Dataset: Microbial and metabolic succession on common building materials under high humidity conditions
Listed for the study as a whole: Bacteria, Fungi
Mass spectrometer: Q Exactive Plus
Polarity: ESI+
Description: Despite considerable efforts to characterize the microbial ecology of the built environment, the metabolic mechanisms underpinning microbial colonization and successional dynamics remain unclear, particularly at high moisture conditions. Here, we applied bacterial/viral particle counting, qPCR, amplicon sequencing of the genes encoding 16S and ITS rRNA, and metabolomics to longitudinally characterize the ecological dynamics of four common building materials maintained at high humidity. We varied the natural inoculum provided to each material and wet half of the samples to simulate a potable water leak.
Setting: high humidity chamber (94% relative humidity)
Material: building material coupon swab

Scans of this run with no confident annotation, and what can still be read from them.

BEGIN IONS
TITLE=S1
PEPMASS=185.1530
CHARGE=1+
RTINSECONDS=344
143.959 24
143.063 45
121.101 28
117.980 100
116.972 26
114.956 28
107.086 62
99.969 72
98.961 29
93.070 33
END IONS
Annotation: C11H21O2+; most likely C11H20O2 as [M+H]+. No structure assigned. Much of the strong signal is not assigned to this ion.

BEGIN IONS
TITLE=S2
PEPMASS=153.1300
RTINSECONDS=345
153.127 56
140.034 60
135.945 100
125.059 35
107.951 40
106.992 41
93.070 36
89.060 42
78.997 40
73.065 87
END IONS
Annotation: The ion is C10H17O+. Much of the strong signal is not assigned to this ion.

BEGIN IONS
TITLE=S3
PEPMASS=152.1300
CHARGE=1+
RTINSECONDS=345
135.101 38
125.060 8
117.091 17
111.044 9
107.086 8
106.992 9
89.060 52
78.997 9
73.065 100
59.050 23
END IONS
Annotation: By mass alone: 107.086 C8H11+.

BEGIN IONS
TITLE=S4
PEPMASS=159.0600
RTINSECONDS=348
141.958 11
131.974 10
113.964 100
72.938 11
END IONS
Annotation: Reads as inorganic or metal-containing ion.

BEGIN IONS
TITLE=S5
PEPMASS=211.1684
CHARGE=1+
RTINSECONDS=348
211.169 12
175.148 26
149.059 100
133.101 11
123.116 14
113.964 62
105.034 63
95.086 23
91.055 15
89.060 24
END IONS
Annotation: C13H23O2+; most likely C13H22O2 as [M+H]+. No structure assigned.

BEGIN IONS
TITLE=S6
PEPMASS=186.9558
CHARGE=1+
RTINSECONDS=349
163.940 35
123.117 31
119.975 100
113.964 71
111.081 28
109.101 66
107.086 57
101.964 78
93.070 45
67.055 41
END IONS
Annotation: Reads as inorganic or metal-containing ion.

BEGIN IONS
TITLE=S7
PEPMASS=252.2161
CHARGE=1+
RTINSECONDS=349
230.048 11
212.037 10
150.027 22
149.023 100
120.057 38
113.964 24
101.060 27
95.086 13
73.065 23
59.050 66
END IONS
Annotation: No confident match or formula.

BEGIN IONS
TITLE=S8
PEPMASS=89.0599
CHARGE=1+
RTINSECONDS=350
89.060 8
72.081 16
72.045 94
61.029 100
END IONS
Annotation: The ion is C4H9O2+. This scan alone may not settle the call. Much of the strong signal is not assigned to this ion.

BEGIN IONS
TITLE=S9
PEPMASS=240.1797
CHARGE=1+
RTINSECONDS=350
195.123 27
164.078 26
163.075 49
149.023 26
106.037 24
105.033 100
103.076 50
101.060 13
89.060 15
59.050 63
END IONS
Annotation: The ion is C10H26NO5+.

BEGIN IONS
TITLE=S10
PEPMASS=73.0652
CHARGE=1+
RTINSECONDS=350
73.065 100 C4H9O+ (precursor)
57.285 24
55.055 29 C4H7+ (loss of H2O)
END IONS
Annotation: C4H9O+; most likely C4H8O as [M+H]+. No structure assigned. Likely class: Organooxygen compounds. This scan alone may not settle the call.
Possible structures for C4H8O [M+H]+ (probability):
  Butanone, CCC(C)=O 0.29
  2-methylpropanal, CC(C)C=O 0.08
  3-Buten-1-ol, C=CCCO 0.06
  Cyclobutanol, OC1CCC1 0.05
  not listed 0.52

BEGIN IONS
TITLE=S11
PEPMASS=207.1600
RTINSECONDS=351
188.915 8
178.999 13
160.989 7
116.963 8
90.948 14
73.065 100 C4H9O+
72.938 9
59.050 21 C3H7O+
END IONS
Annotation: C10H23O4+; most likely C10H22O4 as [M+H]+. No structure assigned. Likely class: Organooxygen compounds. This scan alone may not settle the call.
Possible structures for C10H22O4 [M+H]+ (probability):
  COCC(C)OCC(C)OCC(C)O 0.34
  2-[2-(2-methoxypropoxy)propoxy]propan-1-ol, COC(C)COC(C)COC(C)CO 0.07
  1-[2-(2-methoxypropoxy)propoxy]propan-2-ol, COC(C)COC(C)COCC(C)O 0.03
  not listed 0.56

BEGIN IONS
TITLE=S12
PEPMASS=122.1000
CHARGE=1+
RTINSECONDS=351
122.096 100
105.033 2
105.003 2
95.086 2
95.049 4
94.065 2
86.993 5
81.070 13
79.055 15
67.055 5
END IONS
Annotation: No confident match or formula.

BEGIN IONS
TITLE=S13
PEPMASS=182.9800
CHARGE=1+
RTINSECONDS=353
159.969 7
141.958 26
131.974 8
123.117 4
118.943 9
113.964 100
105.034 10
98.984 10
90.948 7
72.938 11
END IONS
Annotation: Reads as inorganic or metal-containing ion.

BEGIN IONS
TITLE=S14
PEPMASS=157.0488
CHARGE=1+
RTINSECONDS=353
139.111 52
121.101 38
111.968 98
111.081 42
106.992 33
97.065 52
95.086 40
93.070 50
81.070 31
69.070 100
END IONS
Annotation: Ion formula probably C7H9O4+. May be an in-source fragment. Much of the strong signal is not assigned to this ion.

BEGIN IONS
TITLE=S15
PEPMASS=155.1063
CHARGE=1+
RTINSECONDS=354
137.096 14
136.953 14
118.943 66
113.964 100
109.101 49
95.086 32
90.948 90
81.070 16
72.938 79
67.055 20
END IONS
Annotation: C9H15O2+; most likely C9H14O2 as [M+H]+. No structure assigned. Much of the strong signal is not assigned to this ion.

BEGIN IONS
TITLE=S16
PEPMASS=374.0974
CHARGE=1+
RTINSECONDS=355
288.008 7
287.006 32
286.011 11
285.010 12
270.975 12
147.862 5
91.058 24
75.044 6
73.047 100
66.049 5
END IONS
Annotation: Reads as metal adduct ion.

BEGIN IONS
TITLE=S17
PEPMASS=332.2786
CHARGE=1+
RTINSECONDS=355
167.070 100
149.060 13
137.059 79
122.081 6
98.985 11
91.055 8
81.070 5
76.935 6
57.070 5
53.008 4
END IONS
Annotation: Ion formula probably C18H38NO4+. This spectrum alone may not be enough to confirm it.

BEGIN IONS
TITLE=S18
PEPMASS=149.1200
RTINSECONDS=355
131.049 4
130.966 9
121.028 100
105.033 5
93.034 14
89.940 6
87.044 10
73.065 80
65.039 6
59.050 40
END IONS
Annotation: Unassigned.

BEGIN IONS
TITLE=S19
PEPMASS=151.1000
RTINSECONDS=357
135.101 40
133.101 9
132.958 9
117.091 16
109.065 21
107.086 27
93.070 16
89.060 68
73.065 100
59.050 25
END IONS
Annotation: By mass alone: 107.086 C8H11+, 93.070 C7H9+.

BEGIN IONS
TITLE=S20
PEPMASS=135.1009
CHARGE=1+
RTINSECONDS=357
89.060 22 C4H9O2+ (loss of C2H6O)
73.065 100 C4H9O+ (*CCOCC)
END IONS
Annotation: [M+H]+ of C6H14O3, probably 2-(2-Ethoxyethoxy)ethanol, CCOCCOCCO. Likely class: Organooxygen compounds.
Possible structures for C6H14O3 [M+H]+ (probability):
  2-(2-Ethoxyethoxy)ethanol, CCOCCOCCO 0.80
  not listed 0.20

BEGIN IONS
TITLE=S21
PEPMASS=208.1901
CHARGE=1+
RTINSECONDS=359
162.969 6
161.962 8
144.958 18
116.963 9
101.060 8 C5H9O2+
95.086 6 C7H11+
74.068 6
73.065 100 C4H9O+
69.070 5 C5H9+
59.050 34 C3H7O+
END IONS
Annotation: C10H26NO3+; most likely C10H22O3 as [M+NH4]+. No structure assigned. Likely class: Organooxygen compounds.

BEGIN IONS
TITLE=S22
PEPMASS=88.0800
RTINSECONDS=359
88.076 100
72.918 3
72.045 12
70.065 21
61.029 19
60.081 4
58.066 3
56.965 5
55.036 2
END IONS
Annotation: Unknown.

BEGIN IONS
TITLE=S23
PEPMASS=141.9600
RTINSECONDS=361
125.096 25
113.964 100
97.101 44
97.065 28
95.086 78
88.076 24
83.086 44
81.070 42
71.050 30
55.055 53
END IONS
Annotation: No confident match or formula.

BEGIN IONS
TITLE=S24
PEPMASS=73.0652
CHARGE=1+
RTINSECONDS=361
73.065 100 C4H9O+ (precursor)
56.738 5
56.050 12
55.055 39 C4H7+ (loss of H2O)
54.254 4
52.072 4
51.486 4
END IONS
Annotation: C4H9O+; most likely C4H8O as [M+H]+. No structure assigned. Likely class: Organooxygen compounds. This scan alone may not settle the call.
Possible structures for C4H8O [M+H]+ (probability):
  2-methylpropanal, CC(C)C=O 0.26
  Butanone, CCC(C)=O 0.14
  Butanal, CCCC=O 0.13
  not listed 0.47

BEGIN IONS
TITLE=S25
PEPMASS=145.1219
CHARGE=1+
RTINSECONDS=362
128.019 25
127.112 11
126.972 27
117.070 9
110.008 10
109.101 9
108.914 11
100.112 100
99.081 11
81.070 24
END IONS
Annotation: C8H17O2+; most likely C8H16O2 as [M+H]+. No structure assigned. Much of the strong signal is not assigned to this ion.

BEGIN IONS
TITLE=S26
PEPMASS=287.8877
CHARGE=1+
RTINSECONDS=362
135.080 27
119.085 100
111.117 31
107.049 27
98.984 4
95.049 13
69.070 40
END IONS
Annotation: By mass alone: 69.070 C5H9+.

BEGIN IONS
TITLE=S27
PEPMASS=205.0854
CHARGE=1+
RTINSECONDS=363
163.939 18
149.023 100 C8H5O3+ (loss of C4H8)
113.964 8
87.044 24 C4H7O2+
57.071 8 C4H9+
END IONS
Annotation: [M+H-H2O]+ of C12H14O4; a weak lead is Monobutyl phthalate, CCCCOC(=O)c1ccccc1C(=O)O or something close to it. This spectrum alone may not be enough to confirm it.
Possible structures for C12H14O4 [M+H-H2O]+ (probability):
  Monobutyl phthalate, CCCCOC(=O)c1ccccc1C(=O)O 0.47
  not listed 0.53

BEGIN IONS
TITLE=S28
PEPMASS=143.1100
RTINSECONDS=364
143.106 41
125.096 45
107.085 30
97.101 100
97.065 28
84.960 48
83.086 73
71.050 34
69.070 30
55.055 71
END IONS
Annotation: Unassigned.

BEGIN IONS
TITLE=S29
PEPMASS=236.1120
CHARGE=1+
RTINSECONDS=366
218.110 10
217.195 39
191.179 10
159.065 100 C7H11O4+ (loss of C2H7NO2)
150.984 11
121.101 10
116.963 11
113.964 25
109.101 13 C8H13+
95.086 21 C7H11+
END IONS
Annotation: Tentatively triacetin, CC(=O)OCC(COC(C)=O)OC(C)=O (C9H14O6, [M+NH4]+).
Possible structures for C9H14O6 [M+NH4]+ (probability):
  triacetin, CC(=O)OCC(COC(C)=O)OC(C)=O 0.52
  1,1-diacetyloxypropan-2-yl acetate, CC(=O)OC(C)C(OC(C)=O)OC(C)=O 0.15
  not listed 0.33

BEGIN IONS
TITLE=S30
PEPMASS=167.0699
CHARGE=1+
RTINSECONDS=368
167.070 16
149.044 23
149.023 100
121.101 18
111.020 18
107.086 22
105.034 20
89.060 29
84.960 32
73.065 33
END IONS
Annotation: C9H11O3+; most likely C9H10O3 as [M+H]+. No structure assigned. Much of the strong signal is not assigned to this ion.

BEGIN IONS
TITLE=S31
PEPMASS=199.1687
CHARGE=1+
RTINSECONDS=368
158.961 6
135.945 8
128.951 11
114.972 6
111.117 50 C8H15+ (loss of C4H8O2)
96.961 9
83.086 8 C6H11+
74.097 20
69.070 100 C5H9+
55.055 6 C4H7+
END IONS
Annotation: C12H23O2+; most likely C12H22O2 as [M+H]+. No structure assigned.

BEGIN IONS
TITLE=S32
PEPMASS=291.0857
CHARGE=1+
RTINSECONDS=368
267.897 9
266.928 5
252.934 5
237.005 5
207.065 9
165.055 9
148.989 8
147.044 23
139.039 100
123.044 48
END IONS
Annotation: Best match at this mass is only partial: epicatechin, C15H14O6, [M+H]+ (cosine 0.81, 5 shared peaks). Tentative formulas, best first: C15H15O6+ 0.67. If right, neutral C15H14O6, [M+H]+. If C15H15O6+: fragments: 207.065 C11H11O4+, 165.055 C9H9O3+, 147.044 C9H7O2+, 139.039 C7H7O3+, 123.044 C7H7O2+.

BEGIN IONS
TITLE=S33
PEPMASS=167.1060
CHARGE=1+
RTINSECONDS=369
151.112 38
133.101 43
128.951 24
123.117 57 C9H15+ (loss of CO2)
123.081 29 C8H11O+ (loss of C2H4O)
109.101 45 C8H13+ (loss of C2H2O2)
109.065 37 C7H9O+ (loss of C3H6O)
107.086 100 C8H11+ (loss of C2H4O2)
93.070 60 C7H9+ (loss of C3H6O2)
81.070 38 C6H9+ (loss of C4H6O2)
END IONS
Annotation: C10H15O2+; most likely C10H14O2 as [M+H]+. No structure assigned.
Possible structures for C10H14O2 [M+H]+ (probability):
  Nepetalactone, CC1=COC(=O)C2C(C)CCC12 0.07
  Wine lactone, CC1=CC2OC(=O)C(C)C2CC1 0.04
  not listed 0.89

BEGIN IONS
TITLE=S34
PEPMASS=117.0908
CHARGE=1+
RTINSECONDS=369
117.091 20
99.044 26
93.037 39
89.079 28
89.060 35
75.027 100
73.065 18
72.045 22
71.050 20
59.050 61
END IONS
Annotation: The ion is C6H13O2+. Much of the strong signal is not assigned to this ion.
